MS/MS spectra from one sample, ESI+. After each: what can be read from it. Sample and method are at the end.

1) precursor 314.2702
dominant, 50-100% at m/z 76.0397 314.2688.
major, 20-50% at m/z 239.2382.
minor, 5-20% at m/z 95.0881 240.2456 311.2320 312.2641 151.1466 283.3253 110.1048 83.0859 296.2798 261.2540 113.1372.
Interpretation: [M+H]+ of C18H35NO3; a weak lead is N-palmitoylglycine, CCCCCCCCCCCCCCCC(=O)NCC(=O)O or something close to it. Class: Carboxylic acids and derivatives. A better scan would help confirm this. RT 407 s.
Structure candidates for C18H35NO3 [M+H]+, most likely first: N-palmitoylglycine, CCCCCCCCCCCCCCCC(=O)NCC(=O)O: 0.57 | something else: 0.43
Peak formulas, by exact mass: 76.0397: C2H6NO2+ | 83.0859: C6H11+ | 151.1466: C11H19+ | 239.2382: C16H31O+ (C2H5NO2 lost)

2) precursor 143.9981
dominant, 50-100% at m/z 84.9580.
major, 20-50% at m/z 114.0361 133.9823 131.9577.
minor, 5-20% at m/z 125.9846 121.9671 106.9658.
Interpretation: Reads as inorganic or metal-containing ion. A better scan would help confirm this. RT 411 s.

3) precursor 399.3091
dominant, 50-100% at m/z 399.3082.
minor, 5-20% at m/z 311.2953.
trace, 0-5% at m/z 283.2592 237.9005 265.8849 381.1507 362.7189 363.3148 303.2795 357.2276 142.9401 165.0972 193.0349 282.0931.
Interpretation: Ion formula C21H44NaO5+; adduct and structure open. Another ion of the same compound would help confirm this. RT 415 s.

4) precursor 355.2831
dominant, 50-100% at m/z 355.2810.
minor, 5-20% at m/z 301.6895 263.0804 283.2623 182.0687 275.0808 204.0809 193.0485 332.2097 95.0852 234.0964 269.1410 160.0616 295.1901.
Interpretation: Ion formula probably C21H39O4+. A better scan would help confirm this. RT 415 s.

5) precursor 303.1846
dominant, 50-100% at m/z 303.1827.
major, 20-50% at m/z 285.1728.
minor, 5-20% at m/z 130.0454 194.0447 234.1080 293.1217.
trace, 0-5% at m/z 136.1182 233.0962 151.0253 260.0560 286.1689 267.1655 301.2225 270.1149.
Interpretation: Neutral losses: H2O to 285.1728, 2 H2O to 267.1655. RT 419 s.

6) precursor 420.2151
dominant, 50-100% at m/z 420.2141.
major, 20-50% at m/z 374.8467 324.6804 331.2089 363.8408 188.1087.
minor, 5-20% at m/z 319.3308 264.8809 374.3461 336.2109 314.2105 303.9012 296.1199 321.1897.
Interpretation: Ion formula C24H31NNaO4+; adduct and structure open. Another ion of the same compound would help confirm this. RT 425 s.

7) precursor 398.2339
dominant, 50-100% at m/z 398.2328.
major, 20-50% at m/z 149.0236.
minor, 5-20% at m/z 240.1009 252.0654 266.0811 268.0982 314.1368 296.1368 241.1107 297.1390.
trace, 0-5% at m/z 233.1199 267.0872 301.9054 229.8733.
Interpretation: [M+H]+ of C24H31NO4; probably Diethylamino hydroxybenzoyl hexyl benzoate, CCCCCCOC(=O)c1ccccc1C(=O)c1ccc(N(CC)CC)cc1O or a near isomer. Class: Benzene and substituted derivatives. RT 426 s.
Structure candidates for C24H31NO4 [M+H]+, most likely first: Diethylamino hydroxybenzoyl hexyl benzoate, CCCCCCOC(=O)c1ccccc1C(=O)c1ccc(N(CC)CC)cc1O: 0.34 | hexyl 2-[5-(diethylamino)-2-hydroxybenzoyl]benzoate, CCCCCCOC(=O)c1ccccc1C(=O)c1cc(N(CC)CC)ccc1O: 0.05 | hexyl 2-[3-(diethylamino)-2-hydroxybenzoyl]benzoate, CCCCCCOC(=O)c1ccccc1C(=O)c1cccc(N(CC)CC)c1O: 0.04 | hexyl 2-[2-(diethylamino)-4-hydroxybenzoyl]benzoate, CCCCCCOC(=O)c1ccccc1C(=O)c1ccc(O)cc1N(CC)CC: 0.04 | something else: 0.53
Peak formulas, by exact mass: 149.0236: C8H5O3+ | 240.1009: C15H14NO2+ | 268.0982: C16H14NO3+ | 314.1368: C18H20NO4+ (C6H12 lost) | 398.2328: precursor

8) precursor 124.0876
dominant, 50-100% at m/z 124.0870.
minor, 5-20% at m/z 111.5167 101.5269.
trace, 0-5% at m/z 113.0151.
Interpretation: Ion formula probably C6H10N3+. A better scan would help confirm this. RT 461 s.

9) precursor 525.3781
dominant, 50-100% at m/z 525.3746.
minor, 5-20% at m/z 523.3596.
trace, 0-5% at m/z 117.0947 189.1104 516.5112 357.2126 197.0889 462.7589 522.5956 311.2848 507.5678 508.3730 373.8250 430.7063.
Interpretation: Ion formula C28H54NaO7+; adduct and structure open. A better scan would help confirm this. RT 464 s.

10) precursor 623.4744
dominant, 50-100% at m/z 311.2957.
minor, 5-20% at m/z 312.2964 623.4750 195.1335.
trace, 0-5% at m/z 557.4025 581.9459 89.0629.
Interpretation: Likely formula C33H66O10 ([M+H]+, ion C33H67O10+). Class: Glycerolipids. RT 472 s.
Structure candidates for C33H66O10 [M+H]+, most likely first: CCCCCCCCCCCCCCCCCC(=O)OCCOCC(COCCOCCOCCOCCO)OCCO (in silico): 0.07 | CCCCCCCCCCCCCCCCCC(=O)OCCOCCOCC(O)COCCOCCOCCOCCO (in silico): 0.04 | CCCCCCCCCCCCCCCCCC(=O)OCCOCC(O)COCCOCCOCCOCCOCCO (in silico): 0.03 | something else: 0.86
Peak formulas, by exact mass: 311.2957: C20H39O2+ | 557.4025: C31H57O8+ (C2H10O2 lost) | 623.4750: precursor

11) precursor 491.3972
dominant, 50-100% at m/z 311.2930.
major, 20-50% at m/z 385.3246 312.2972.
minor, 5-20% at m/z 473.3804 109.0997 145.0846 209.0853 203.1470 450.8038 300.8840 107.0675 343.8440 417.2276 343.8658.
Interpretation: Likely formula C27H54O7 ([M+H]+, ion C27H55O7+). Class: Glycerolipids. A better scan would help confirm this. RT 473 s.
Structure candidates for C27H54O7 [M+H]+, most likely first: 2-[2,3-bis(2-hydroxyethoxy)propoxy]ethyl octadecanoate, CCCCCCCCCCCCCCCCCC(=O)OCCOCC(COCCO)OCCO: 0.30 | CCCCCCCCCCCCCCCCCC(=O)OCCOCC(O)COCCOCCO (in silico): 0.07 | something else: 0.63
Peak formulas, by exact mass: 109.0997: C8H13+ | 145.0846: C7H13O3+ | 311.2930: C20H39O2+ | 473.3804: C27H53O6+ (H2O lost)

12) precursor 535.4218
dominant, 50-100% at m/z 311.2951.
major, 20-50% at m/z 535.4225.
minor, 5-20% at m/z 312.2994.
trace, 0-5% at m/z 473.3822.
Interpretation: Likely formula C29H58O8 ([M+H]+, ion C29H59O8+). Class: Glycerolipids. RT 474 s.
Structure candidates for C29H58O8 [M+H]+, most likely first: CCCCCCCCCCCCCCCCCC(=O)OCCOCC(O)COCCOCCOCCO (in silico): 0.15 | something else: 0.85
Peak formulas, by exact mass: 311.2951: C20H39O2+ | 473.3822: C27H53O6+ (C2H6O2 lost) | 535.4225: precursor

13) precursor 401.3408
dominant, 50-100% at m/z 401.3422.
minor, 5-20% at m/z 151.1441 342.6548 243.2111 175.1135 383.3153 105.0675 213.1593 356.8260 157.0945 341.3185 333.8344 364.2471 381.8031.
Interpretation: Ion formula probably C27H45O2+. A better scan would help confirm this. RT 487 s.

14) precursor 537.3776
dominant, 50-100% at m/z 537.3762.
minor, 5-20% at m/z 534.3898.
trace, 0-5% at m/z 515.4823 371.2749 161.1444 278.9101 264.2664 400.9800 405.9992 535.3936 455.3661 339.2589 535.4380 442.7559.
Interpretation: Ion formula C29H54NaO7+; adduct and structure open. Another ion of the same compound would help confirm this. RT 495 s.

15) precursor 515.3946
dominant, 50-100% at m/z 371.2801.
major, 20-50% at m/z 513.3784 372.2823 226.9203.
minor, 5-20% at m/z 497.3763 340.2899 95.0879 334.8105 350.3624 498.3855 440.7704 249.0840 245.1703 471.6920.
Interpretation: Ion formula C29H55O7+; adduct and structure open. A better scan would help confirm this. Some main peaks are unassigned, so the spectrum may be mixed. RT 496 s.

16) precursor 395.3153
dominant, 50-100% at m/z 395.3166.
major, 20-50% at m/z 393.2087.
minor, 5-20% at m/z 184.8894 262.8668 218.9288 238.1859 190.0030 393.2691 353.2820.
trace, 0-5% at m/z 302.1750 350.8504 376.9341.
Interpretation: Ion formula probably C24H43O4+. A better scan would help confirm this. RT 496 s.

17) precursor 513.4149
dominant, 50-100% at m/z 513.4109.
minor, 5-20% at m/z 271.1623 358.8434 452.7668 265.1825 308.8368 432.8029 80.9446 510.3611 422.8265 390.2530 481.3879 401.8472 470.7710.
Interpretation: Ion formula probably C28H58NaO6+. Another ion of the same compound would help confirm this. RT 507 s.

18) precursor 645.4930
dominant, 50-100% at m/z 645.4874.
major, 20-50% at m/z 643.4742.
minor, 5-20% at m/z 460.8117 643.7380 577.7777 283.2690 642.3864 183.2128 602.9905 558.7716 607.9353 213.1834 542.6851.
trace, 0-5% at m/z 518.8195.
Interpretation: Ion formula probably C34H70NaO9+. Another ion of the same compound would help confirm this. RT 509 s.

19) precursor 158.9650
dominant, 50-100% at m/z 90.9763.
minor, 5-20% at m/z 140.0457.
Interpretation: Reads as salt cluster ion (C2H2O4Na3+). A better scan would help confirm this. RT 510 s.

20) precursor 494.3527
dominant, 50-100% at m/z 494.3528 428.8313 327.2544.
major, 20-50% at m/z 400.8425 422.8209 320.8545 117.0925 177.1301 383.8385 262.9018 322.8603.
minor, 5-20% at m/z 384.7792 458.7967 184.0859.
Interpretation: Ion formula probably C27H50NaO6+. What was isolated is the M+1 isotope of that ion. RT 524 s.

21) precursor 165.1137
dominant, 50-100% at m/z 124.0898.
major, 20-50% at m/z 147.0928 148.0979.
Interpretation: Ion formula probably C8H13N4+. A better scan would help confirm this. Some main peaks are unassigned, so the spectrum may be mixed. RT 532 s.

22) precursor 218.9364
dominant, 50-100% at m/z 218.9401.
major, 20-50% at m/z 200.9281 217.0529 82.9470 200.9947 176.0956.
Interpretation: Reads as inorganic or metal-containing ion. A better scan would help confirm this. RT 534 s.

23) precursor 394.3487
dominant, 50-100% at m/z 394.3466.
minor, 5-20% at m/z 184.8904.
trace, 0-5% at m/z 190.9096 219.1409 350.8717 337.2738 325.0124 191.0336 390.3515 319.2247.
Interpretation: Ion formula probably C28H44N+. A better scan would help confirm this. RT 539 s.

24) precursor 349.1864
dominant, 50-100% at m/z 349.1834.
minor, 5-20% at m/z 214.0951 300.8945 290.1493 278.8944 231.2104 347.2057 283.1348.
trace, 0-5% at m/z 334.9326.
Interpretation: Ion formula probably C18H23F2N4O+. A better scan would help confirm this. RT 553 s.

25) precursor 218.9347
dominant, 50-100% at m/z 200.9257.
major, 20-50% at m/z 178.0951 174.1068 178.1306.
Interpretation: Reads as inorganic or metal-containing ion. A better scan would help confirm this. RT 555 s.

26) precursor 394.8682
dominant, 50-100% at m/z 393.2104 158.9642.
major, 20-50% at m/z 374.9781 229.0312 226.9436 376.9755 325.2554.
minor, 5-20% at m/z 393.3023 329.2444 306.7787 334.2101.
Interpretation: Reads as salt cluster ion (C3H7O8Cl2Na5K+). A better scan would help confirm this. RT 559 s.

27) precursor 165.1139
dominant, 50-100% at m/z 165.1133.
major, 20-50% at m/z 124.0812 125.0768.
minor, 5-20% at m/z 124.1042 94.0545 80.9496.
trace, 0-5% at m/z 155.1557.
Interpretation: Ion formula probably C8H13N4+. A better scan would help confirm this. RT 560 s.

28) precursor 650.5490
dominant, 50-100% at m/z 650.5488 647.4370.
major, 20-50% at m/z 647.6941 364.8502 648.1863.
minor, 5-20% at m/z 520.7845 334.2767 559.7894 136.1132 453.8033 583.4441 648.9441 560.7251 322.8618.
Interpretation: Unassigned. RT 561 s.

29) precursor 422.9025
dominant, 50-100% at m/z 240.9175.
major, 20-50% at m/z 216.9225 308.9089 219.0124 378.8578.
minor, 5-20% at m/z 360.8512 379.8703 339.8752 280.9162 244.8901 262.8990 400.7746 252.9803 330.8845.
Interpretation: Reads as inorganic or metal-containing ion. A better scan would help confirm this. RT 562 s.

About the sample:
Sample origin: Homo sapiens
Instrument: maXis
Run details: method: C18 reverse phase, ESI positive, maXis; extract: ethanol-water 1:1; clinical group: healthy; material: facial skin swab
Study: Shiseido skin samples
